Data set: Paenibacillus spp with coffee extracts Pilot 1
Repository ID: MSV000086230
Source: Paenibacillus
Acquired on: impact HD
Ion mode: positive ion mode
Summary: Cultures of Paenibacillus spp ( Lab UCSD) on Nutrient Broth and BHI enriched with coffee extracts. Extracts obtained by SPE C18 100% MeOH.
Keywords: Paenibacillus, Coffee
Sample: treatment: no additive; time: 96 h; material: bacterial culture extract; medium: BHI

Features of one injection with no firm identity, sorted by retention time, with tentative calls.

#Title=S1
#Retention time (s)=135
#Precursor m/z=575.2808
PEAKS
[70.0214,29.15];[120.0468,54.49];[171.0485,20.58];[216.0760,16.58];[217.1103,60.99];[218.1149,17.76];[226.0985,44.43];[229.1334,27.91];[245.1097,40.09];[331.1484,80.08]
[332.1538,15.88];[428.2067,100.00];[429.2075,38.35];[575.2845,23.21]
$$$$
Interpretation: No confident match or formula.

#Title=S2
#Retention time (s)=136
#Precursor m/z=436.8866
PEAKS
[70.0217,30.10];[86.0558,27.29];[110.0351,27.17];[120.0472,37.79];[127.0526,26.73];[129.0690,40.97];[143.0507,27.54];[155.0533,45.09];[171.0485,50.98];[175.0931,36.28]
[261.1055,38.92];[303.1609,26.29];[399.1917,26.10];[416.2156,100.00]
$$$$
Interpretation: Unassigned.

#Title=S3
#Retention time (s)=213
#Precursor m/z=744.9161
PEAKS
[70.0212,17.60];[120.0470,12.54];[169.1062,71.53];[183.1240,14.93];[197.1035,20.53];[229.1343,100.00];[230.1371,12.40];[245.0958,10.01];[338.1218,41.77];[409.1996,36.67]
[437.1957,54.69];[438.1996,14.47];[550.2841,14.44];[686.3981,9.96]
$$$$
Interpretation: No annotation.

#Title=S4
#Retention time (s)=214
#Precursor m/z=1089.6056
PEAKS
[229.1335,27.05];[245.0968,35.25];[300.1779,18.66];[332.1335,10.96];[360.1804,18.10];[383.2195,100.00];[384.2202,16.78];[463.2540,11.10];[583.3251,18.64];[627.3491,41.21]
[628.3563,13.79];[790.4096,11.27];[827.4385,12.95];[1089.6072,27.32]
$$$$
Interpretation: Best ion formula, uncertain: C55H81N10O13+. This spectrum alone may not be enough to confirm it. (p = 0.51).
Fragment ions: 1089.6072 = C55H81N10O13+ (precursor); 332.1335 = C14H22NO8+; 229.1335 = C14H17N2O+
